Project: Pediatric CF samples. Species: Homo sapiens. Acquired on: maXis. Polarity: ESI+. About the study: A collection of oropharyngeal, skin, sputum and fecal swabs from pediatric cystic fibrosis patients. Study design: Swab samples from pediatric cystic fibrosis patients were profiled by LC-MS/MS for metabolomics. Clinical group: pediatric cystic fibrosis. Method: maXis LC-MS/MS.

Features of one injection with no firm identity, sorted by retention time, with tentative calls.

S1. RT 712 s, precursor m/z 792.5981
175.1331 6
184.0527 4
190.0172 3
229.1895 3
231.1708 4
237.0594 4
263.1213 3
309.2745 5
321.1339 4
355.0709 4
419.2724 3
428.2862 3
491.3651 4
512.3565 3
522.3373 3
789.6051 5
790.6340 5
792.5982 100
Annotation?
Tentative composition C44H83NNaO9+. This ion alone may not settle the call.

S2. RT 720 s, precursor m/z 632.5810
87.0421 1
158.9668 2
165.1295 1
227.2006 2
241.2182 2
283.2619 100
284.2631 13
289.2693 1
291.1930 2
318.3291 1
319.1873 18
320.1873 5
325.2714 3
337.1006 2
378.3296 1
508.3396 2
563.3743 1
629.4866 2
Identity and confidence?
Tentatively CCCCCCCCCCCCCCCC(=O)OCCOCCOCCOCCOCCCCCCCCCCCCC or a related isomer (C37H74O6, [M+NH4]+). Likely class: Fatty Acyls. Confidence 0.51.
Fragment ions: 283.2619 = C18H35O2+
Ranked candidates for C37H74O6 [M+NH4]+: CCCCCCCCCCCCCCCC(=O)OCCOCCOCCOCCOCCCCCCCCCCCCC, p=0.39; not listed, p=0.61

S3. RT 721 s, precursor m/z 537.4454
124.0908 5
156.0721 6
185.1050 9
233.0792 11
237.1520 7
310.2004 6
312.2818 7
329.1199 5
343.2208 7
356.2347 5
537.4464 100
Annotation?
Tentative composition C31H62NaO5+. This ion alone may not settle the call.

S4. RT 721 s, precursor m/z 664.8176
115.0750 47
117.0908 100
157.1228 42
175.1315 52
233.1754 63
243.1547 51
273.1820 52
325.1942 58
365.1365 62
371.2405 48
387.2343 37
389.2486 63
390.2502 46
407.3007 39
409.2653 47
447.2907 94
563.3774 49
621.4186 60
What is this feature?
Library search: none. No confident formula. By mass alone: 117.0908 C6H13O2+, 115.0750 C6H11O2+.

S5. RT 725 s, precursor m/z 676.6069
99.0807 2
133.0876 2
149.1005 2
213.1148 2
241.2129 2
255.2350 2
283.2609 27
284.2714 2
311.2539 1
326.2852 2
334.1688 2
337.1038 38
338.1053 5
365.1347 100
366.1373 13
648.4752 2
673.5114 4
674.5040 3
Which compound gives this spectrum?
Tentative composition C39H82NO7+.

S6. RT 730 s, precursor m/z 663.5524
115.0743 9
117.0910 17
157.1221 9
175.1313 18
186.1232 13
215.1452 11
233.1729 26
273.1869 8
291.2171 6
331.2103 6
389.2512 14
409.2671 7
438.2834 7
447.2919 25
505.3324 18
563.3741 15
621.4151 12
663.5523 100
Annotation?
Tentative composition C41H75O6+. A better scan would help confirm this.

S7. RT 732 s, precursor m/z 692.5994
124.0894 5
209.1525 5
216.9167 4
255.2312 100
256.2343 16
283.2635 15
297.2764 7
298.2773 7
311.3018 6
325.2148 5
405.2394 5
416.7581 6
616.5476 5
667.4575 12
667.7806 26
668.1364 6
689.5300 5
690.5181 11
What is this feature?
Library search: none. Ranked ion formulas (unconfirmed): C39H82NO8+, score 0.26.

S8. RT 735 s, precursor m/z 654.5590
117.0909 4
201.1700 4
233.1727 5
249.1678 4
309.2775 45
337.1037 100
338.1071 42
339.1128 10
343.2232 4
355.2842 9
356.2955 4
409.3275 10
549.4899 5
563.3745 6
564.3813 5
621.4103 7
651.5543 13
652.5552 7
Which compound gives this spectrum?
Tentative composition C37H77NNaO6+. This ion alone may not settle the call.

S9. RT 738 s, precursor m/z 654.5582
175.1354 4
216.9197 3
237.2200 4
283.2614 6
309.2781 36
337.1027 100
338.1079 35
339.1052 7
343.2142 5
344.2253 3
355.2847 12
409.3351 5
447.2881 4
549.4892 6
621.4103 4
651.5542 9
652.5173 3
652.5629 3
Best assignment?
Tentative composition C37H77NNaO6+. This ion alone may not settle the call.

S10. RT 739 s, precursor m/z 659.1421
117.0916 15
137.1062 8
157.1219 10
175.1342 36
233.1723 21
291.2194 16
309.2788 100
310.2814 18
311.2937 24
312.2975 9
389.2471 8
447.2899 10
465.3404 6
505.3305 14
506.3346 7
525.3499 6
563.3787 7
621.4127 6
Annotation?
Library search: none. No confident formula. By mass alone: 157.1219 C9H17O2+, 137.1062 C8H13N2+.

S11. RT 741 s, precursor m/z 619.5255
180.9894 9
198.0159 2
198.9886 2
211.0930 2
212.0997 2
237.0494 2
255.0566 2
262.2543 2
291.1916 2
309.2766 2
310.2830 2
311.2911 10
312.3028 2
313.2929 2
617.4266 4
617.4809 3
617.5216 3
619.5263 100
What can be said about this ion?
Tentative composition C39H71O5+. A better scan would help confirm this.

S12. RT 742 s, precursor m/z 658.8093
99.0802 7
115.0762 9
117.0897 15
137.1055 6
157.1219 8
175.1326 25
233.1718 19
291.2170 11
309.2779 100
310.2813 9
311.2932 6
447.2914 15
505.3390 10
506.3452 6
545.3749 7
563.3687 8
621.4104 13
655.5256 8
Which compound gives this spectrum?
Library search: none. No confident formula. By mass alone: 157.1219 C9H17O2+, 99.0802 C6H11O+.

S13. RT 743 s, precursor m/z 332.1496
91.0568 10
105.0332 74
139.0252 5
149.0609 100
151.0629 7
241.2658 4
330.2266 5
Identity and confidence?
Composition C18H22NO5+; not identified further. A better scan would help confirm this.

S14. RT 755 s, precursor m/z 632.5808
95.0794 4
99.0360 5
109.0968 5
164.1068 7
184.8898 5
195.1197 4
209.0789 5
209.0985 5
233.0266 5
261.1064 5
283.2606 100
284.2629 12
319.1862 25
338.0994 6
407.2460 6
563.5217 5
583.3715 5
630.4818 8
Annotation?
Composition C37H78NO6+; not identified further. A better scan would help confirm this.

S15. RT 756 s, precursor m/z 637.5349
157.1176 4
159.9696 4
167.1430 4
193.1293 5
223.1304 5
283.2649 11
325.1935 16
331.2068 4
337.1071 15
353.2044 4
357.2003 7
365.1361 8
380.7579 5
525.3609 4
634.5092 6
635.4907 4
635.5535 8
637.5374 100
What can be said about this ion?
Tentative composition C39H73O6+. A better scan would help confirm this.

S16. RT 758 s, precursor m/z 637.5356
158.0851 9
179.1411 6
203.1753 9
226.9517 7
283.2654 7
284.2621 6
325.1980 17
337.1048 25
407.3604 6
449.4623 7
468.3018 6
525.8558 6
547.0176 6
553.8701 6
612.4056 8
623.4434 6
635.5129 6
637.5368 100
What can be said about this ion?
Tentative composition C39H73O6+. A better scan would help confirm this.

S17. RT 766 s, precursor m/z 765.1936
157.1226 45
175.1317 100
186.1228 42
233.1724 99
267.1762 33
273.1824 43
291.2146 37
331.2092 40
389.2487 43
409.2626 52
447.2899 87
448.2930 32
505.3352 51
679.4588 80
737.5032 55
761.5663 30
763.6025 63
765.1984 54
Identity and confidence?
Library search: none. No confident formula. By mass alone: 157.1226 C9H17O2+.

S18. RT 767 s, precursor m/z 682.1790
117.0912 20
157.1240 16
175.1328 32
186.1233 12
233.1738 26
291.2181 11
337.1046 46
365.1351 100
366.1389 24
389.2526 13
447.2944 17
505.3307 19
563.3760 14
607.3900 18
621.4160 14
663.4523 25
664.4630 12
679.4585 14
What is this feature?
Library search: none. No confident formula. By mass alone: 117.0912 C6H13O2+.

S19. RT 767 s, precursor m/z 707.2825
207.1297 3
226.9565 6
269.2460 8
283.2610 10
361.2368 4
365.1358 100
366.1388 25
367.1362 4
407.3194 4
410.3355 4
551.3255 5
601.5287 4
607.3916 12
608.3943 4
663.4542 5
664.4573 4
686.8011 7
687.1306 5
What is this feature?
Tentative composition C40H44NaO10+. A better scan would help confirm this. Confidence 0.78.
Fragment ions: 269.2460 = C17H33O2+

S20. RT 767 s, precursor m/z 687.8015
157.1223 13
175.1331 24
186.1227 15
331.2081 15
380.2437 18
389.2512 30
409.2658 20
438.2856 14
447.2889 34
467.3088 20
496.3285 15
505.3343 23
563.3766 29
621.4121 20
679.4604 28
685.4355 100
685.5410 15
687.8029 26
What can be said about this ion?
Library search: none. No confident formula. By mass alone: 157.1223 C9H17O2+.

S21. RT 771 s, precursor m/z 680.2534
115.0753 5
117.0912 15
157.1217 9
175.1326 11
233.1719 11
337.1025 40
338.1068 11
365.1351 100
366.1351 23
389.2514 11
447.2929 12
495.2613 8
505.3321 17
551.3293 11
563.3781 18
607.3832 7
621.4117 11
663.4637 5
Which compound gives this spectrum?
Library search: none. No confident formula. By mass alone: 117.0912 C6H13O2+, 115.0753 C6H11O2+.

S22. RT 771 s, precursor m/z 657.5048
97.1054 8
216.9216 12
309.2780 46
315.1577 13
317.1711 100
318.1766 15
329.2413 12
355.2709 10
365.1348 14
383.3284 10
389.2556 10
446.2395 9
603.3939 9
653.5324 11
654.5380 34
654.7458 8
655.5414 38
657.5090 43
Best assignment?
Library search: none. No confident formula.

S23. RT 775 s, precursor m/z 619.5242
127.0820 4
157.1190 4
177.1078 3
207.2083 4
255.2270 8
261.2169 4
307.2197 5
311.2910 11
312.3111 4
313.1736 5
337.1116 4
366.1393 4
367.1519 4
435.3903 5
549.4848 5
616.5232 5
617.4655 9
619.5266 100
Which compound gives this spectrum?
Tentative composition C39H71O5+. A better scan would help confirm this.

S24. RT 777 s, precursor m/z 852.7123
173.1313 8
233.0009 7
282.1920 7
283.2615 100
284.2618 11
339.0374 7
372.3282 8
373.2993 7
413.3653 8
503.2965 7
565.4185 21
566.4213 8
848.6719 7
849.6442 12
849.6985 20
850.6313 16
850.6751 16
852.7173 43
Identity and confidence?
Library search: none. No confident formula. By mass alone: 173.1313 C13H17+.

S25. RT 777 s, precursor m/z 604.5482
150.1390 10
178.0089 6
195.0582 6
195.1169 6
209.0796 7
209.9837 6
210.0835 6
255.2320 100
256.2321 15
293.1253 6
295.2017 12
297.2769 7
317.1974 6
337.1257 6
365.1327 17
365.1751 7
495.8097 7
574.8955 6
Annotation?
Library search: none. Ranked ion formulas (unconfirmed): C35H74NO6+, score 0.13.
